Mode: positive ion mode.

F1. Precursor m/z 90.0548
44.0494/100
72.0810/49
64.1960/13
Tentatively Alanine, CC(N)C(=O)O (C3H7NO2, [M+H]+). Likely class: Carboxylic acids and derivatives. (p = 0.50). Retention time: 297 s. CE 50.
Peak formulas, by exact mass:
  44.0494 = C2H6N+ (loss of CH2O2)
Possible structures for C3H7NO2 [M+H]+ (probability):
  Alanine, CC(N)C(=O)O 0.50
  Sarcosine, CNCC(=O)O 0.13
  something else 0.37

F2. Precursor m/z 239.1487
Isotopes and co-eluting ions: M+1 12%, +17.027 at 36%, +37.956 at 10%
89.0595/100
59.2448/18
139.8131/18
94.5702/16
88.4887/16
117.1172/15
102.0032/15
Tentatively pentaethylene glycol, OCCOCCOCCOCCOCCO (C10H22O6, [M+H]+). (p = 0.52). Retention time: 299 s. CE 50.
Peak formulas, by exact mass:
  89.0595 = C4H9O2+
Possible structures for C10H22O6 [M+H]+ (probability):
  pentaethylene glycol, OCCOCCOCCOCCOCCO 0.52
  something else 0.48

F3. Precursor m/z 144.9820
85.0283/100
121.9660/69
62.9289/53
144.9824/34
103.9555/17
Likely inorganic or metal-containing ion. (p = 0.65) The spectrum may be mixed. Retention time: 296 s. CE 50.

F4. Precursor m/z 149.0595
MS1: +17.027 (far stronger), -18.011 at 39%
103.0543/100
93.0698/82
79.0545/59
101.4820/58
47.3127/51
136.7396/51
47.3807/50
Ion C9H9O2+, likely [M+H]+ of C9H8O2; structure open. (p = 0.79). Retention time: 297 s. CE 50.
Peak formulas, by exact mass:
  103.0543 = C8H7+ (loss of CH2O2)
  93.0698 = C7H9+ (loss of C2O2)
  79.0545 = C6H7+ (loss of C3H2O2)

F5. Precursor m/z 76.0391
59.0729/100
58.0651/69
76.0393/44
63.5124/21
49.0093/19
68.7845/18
Tentative composition C2H6NO2+. Some main peaks are unassigned, so the spectrum may be mixed. Retention time: 297 s. CE 50.

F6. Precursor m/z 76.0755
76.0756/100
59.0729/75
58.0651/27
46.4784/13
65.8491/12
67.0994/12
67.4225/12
Ion C3H10NO+, likely [M+H]+ of C3H9NO; structure open. (p = 0.89) The spectrum may be mixed. Retention time: 296 s. CE 50.
Peak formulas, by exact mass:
  76.0756 = C3H10NO+ (precursor)
  58.0651 = C3H8N+ (loss of H2O)
Possible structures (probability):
  Trimethylamine N-oxide, C[N+](C)(C)[O-] as [M+H]+ 0.37
  N-methylethanamine oxide, CC[NH+](C)[O-] as [M+H]+ 0.05
  Hydroxytrimethylaminium, C[N+](C)(C)O as [M]+ 0.05
  something else 0.53

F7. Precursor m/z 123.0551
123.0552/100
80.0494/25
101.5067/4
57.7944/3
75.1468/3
Ion C6H7N2O+, likely [M+H]+ of C6H6N2O; structure open. A better scan would help confirm this. (p = 0.83). Retention time: 297 s. CE 50.
Peak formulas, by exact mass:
  123.0552 = C6H7N2O+ (precursor)
  80.0494 = C5H6N+ (loss of HNCO)
Possible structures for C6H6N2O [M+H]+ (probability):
  Nicotinamide, NC(=O)c1cccnc1 0.39
  Isonicotinamide, NC(=O)c1ccncc1 0.10
  4H-pyrrolo[1,2-e][1,2,5]oxadiazine, C1=NOc2cccn2C1 0.04
  something else 0.47

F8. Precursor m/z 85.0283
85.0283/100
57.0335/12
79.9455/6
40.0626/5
Ion C4H5O2+, likely [M+H]+ of C4H4O2; structure open. (p = 0.83) The spectrum may be mixed. Retention time: 296 s. CE 50.
Peak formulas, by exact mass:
  85.0283 = C4H5O2+ (precursor)
  57.0335 = C3H5O+ (loss of CO)
Possible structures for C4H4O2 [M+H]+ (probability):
  2(5H)-Furanone, O=C1C=CCO1 0.17
  something else 0.83

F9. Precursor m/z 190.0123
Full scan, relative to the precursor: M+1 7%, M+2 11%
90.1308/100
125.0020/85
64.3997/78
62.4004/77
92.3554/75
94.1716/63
Composition C5H5KN5O+; not identified further. Another ion of the same compound would help confirm this. Some main peaks are unassigned, so the spectrum may be mixed. Retention time: 298 s. CE 50.

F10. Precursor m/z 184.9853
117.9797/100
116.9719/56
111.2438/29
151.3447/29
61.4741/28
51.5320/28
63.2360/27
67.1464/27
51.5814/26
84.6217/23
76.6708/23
Likely inorganic or metal-containing ion. A better scan would help confirm this. (p = 0.78). Retention time: 296 s. CE 50.

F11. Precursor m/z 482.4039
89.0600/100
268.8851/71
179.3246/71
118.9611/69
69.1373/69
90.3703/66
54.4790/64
Tentative composition C25H56NO7+. A better scan would help confirm this. Some main peaks are unassigned, so the spectrum may be mixed. Retention time: 298 s. CE 50.

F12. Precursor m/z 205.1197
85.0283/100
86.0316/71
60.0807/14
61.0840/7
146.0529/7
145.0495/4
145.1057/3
Low-mass fragments fit 85.0283 C4H5O2+, 60.0807 C3H10N+. Possible markers: 85.0283 (the acylcarnitine marker). The spectrum may be mixed. Retention time: 300 s. CE 50.

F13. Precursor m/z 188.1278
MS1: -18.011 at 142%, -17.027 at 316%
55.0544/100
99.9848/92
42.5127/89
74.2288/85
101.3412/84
Composition C9H18NO3+; not identified further. A better scan would help confirm this. Some main peaks are unassigned, so the spectrum may be mixed. Retention time: 296 s. CE 50.

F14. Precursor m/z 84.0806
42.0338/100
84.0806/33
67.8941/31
Ion C5H10N+, likely [M+H]+ of C5H9N; structure open. A better scan would help confirm this. (p = 0.71). Retention time: 296 s. CE 50.
Peak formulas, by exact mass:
  84.0806 = C5H10N+ (precursor)
  42.0338 = C2H4N+ (loss of C3H6)
Possible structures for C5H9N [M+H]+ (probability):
  Pentanenitrile, CCCCC#N 0.29
  something else 0.71

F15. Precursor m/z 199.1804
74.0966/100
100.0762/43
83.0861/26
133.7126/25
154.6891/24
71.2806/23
Ion C11H23N2O+, likely [M+H]+ of C11H22N2O; structure open. Likely class: Organic carbonic acids and derivatives. (p = 0.96). Retention time: 297 s. CE 50.
Peak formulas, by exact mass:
  100.0762 = C5H10NO+ (loss of C6H13N)
  83.0861 = C6H11+
  74.0966 = C4H12N+
Possible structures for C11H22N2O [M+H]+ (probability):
  3-cyclohexyl-1,1-diethylurea, CCN(CC)C(=O)NC1CCCCC1 0.20
  something else 0.80

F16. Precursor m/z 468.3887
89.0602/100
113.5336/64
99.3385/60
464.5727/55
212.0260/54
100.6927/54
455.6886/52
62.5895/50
Ion C24H54NO7+, likely [M+NH4]+ of C24H50O7; structure open. Some main peaks are unassigned, so the spectrum may be mixed. Retention time: 299 s. CE 50.

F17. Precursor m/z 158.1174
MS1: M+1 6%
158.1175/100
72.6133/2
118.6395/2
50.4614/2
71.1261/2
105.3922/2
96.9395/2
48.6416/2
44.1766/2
Composition C8H16NO2+; not identified further. A better scan would help confirm this. Retention time: 299 s. CE 50.

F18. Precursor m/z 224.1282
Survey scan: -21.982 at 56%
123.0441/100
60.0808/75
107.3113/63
Composition C12H18NO3+; not identified further. (p = 0.98). Retention time: 298 s. CE 50.
Peak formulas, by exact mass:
  123.0441 = C7H7O2+
  60.0808 = C3H10N+

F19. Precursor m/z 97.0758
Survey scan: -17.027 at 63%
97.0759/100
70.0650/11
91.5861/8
Composition C5H9N2+; not identified further. A better scan would help confirm this. (p = 0.93). Retention time: 299 s. CE 50.
Peak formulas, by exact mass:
  97.0759 = C5H9N2+ (precursor)
  70.0650 = C4H8N+ (loss of HCN)

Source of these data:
Organism: Homo sapiens (uninfected)
Instrument: Thermo Orbitrap Exploris 240
Sample: treatment: vehicle (DMSO); time: 8 h; health: uninfected; material: red blood cells; chromatography: HILIC; Atlantis Premier BEH Z-HILIC (100 x 2.1mm, 1.7um)
Study: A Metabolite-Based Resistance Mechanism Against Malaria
